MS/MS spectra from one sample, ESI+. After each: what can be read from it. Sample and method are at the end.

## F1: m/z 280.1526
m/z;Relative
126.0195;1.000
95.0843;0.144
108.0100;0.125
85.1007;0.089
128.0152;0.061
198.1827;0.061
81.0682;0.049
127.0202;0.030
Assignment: Low-mass fragments fit 85.1007 C6H13+. Formula candidates: C15H22NO4+ (score 0.25, explains 58%). Retention time: 5.1 min.

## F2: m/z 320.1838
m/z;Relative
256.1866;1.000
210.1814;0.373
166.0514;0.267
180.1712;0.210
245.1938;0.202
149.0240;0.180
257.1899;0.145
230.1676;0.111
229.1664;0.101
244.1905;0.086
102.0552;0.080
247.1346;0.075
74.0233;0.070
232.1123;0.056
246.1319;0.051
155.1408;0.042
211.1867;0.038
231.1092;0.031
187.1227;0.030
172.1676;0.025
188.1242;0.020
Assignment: Low-mass fragments fit 102.0552 C4H8NO2+, 74.0233 C2H4NO2+. Retention time: 5.4 min.

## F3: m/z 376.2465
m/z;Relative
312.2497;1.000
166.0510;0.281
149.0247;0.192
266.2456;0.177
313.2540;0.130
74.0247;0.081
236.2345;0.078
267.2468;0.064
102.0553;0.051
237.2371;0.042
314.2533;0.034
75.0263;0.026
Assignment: Low-mass fragments fit 102.0553 C4H8NO2+, 74.0247 C2H4NO2+. Retention time: 6.8 min.

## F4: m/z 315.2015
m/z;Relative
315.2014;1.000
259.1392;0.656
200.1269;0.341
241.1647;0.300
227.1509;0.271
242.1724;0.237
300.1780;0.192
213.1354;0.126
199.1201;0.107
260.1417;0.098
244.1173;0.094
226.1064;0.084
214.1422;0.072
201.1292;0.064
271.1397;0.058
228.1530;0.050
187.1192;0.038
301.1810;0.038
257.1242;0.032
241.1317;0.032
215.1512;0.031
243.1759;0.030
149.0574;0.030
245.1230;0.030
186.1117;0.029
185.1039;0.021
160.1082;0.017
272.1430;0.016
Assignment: Precursor loses C4H8 to 259.1392. Formula candidates: C14H27N4O4+ (score 0.53, explains 86%). If right, neutral C14H26N4O4, [M+H]+. Under C14H27N4O4+: peaks explained: 271.1397 C11H19N4O4+, 259.1392 C10H19N4O4+, 257.1242 C10H17N4O4+, 241.1647 C11H21N4O2+, 227.1509 C10H19N4O2+, 226.1064 C11H16NO4+, 200.1269 C10H18NO3+, 187.1192 C7H15N4O2+, 186.1117 C9H16NO3+. Retention time: 5.0 min.

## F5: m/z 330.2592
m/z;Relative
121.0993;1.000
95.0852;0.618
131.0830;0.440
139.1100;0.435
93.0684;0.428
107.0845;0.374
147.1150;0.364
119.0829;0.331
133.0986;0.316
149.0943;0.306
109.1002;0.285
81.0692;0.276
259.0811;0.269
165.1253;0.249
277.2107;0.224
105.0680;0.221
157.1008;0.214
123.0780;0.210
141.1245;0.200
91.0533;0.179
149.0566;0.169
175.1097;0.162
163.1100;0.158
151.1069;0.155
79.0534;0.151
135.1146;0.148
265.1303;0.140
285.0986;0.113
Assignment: Low-mass fragments fit 95.0852 C7H11+, 81.0692 C6H9+. Retention time: 6.7 min.

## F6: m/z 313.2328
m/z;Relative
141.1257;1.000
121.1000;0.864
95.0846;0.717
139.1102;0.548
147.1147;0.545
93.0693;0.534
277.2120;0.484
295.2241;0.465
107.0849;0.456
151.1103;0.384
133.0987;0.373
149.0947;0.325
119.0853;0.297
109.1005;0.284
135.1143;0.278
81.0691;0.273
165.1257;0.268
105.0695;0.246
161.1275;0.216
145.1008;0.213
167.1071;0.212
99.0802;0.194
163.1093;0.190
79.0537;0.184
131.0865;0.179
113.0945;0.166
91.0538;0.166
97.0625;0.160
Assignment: Precursor loses 2 H2O to 277.2120. Low-mass fragments fit 109.1005 C8H13+, 107.0849 C8H11+, 105.0695 C8H9+, 93.0693 C7H9+, 91.0538 C7H7+, 79.0537 C6H7+. Retention time: 6.7 min.

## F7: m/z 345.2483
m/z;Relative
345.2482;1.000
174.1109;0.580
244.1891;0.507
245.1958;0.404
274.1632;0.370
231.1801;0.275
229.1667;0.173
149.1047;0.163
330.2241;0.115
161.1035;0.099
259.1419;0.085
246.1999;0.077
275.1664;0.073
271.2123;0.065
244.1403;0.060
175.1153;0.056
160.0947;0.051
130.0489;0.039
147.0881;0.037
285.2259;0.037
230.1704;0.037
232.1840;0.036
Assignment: Formula candidates: C16H33N4O4+ (score 0.16, explains 83%). Retention time: 5.6 min.

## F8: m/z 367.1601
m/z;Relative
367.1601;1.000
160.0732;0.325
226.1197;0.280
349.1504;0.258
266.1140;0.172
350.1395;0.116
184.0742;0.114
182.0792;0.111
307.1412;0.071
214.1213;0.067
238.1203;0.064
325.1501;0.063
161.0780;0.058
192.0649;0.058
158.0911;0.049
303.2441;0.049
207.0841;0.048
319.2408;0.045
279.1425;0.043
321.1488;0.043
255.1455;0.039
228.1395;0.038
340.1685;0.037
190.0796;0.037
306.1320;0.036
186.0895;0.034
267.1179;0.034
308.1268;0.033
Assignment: Precursor loses H2O to 349.1504, C2H2O to 325.1501. Formula candidates: C16H23N4O6+ (score 0.48, explains 84%). Retention time: 5.8 min.

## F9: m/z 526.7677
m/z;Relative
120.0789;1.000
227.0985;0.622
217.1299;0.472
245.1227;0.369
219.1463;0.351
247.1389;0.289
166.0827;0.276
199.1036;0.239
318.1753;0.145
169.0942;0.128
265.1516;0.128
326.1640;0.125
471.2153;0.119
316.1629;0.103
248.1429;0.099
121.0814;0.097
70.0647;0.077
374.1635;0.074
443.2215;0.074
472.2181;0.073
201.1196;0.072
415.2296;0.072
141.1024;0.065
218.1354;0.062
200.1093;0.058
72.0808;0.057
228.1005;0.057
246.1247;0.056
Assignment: Low-mass fragments fit 72.0808 C4H10N+, 70.0647 C4H8N+. Retention time: 4.9 min.

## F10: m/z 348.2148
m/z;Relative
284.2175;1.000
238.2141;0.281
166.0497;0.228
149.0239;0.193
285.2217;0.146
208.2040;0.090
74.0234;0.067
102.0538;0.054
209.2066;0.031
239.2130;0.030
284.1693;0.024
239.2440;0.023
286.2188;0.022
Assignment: Low-mass fragments fit 102.0538 C4H8NO2+, 74.0234 C2H4NO2+. Retention time: 6.1 min.

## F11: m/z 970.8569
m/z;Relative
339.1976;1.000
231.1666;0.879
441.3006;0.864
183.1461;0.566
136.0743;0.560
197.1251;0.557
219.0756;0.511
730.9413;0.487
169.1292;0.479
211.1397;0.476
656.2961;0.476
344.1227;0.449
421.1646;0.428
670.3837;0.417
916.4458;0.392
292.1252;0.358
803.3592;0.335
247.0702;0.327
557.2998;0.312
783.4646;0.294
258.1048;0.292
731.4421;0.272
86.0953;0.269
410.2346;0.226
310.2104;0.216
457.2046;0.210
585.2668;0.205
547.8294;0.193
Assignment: Low-mass fragments fit 86.0953 C5H12N+. Retention time: 5.6 min.

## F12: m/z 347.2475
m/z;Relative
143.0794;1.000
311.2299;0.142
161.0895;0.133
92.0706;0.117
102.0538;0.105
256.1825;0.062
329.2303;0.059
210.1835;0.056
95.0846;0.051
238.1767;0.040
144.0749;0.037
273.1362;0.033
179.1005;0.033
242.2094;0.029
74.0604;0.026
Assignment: Low-mass fragments fit 102.0538 C4H8NO2+, 92.0706 C3H10NO2+. Retention time: 5.4 min.

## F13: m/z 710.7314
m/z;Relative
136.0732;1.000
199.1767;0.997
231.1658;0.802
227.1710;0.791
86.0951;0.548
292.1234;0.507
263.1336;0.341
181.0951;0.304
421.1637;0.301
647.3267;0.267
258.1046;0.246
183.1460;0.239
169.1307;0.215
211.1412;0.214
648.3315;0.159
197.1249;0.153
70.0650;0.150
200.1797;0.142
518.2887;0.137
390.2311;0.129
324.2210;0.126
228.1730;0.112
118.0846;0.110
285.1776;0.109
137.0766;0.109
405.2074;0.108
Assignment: Low-mass fragments fit 86.0951 C5H12N+, 70.0650 C4H8N+. Retention time: 5.1 min.

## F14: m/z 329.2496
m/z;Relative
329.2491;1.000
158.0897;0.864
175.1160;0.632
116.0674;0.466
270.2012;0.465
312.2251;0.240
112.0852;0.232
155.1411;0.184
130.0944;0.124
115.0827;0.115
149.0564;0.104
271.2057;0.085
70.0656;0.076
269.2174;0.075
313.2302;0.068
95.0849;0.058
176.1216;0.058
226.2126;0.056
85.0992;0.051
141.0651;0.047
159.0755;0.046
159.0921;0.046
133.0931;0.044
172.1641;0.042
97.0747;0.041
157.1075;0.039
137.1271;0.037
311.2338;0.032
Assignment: Low-mass fragments fit 95.0849 C7H11+, 70.0656 C4H8N+. Retention time: 5.0 min.

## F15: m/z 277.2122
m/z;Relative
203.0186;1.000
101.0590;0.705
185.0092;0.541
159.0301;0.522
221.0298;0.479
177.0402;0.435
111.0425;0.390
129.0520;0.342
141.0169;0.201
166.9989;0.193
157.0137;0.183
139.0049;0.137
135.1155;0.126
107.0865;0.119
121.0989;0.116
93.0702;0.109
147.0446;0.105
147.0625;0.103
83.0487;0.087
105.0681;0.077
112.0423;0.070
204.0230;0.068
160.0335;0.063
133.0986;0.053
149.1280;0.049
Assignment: Unassigned. Retention time: 6.7 min.

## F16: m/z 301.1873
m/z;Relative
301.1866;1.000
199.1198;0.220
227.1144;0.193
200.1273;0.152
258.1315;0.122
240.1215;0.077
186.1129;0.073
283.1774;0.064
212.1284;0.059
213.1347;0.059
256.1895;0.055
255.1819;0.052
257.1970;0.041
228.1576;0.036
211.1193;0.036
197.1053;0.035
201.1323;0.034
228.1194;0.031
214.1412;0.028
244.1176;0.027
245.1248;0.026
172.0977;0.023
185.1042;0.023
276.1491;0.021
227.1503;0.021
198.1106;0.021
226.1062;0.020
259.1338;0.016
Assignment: Precursor loses H2O to 283.1774, CO2 to 257.1970, CH2O2 to 255.1819, C4H8 to 245.1248. Formula candidates: C13H25N4O4+ (score 0.83, explains 93%). If right, neutral C13H24N4O4, [M+H]+. Under C13H25N4O4+: assigned ions: 283.1774 C13H23N4O3+, 257.1970 C12H25N4O2+, 255.1819 C12H23N4O2+, 245.1248 C9H17N4O4+, 240.1215 C12H18NO4+, 227.1503 C10H19N4O2+, 227.1144 C9H15N4O3+, 226.1062 C11H16NO4+, 213.1347 C9H17N4O2+, 212.1284 C11H18NO3+, 211.1193 C9H15N4O2+, 200.1273 C10H18NO3+, 186.1129 C9H16NO3+, 172.0977 C8H14NO3+. Retention time: 6.6 min.

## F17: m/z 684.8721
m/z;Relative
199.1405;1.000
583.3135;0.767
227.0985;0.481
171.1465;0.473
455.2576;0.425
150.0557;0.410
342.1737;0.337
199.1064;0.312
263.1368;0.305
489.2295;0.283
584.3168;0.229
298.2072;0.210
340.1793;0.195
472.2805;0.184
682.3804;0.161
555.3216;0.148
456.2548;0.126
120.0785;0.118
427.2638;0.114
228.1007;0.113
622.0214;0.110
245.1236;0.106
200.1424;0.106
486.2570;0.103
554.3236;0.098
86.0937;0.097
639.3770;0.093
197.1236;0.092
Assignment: No confident match or formula. Retention time: 5.0 min.

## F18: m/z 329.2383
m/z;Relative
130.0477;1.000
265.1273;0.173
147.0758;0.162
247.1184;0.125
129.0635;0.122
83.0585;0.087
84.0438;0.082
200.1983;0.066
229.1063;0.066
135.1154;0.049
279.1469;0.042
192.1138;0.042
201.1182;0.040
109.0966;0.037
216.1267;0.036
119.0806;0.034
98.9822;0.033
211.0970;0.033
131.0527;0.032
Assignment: Low-mass fragments fit 84.0438 C4H6NO+. Retention time: 6.1 min.

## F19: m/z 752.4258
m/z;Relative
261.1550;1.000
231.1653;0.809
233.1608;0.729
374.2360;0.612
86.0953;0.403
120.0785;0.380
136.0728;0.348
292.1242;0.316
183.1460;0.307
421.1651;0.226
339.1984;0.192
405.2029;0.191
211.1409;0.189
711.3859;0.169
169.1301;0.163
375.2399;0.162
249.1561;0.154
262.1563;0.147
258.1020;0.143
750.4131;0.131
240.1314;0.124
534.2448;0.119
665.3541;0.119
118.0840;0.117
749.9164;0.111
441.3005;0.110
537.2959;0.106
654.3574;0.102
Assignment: Low-mass fragments fit 86.0953 C5H12N+. Retention time: 5.3 min.

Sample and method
Source given for the study: food metagenome
MS platform: maXis
Study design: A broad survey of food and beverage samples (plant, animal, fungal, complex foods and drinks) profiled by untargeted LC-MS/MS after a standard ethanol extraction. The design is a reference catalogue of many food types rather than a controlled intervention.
Run details: method: C18 reverse phase UHPLC, ESI positive, Bruker maXis impact HD; setting: solid material, frozen; material: Cheese_goat_semi_hard_or_soft; extract: ethanol-water (19:1)
Project: GFOP - Food - Beverage - Data set 1
Tags: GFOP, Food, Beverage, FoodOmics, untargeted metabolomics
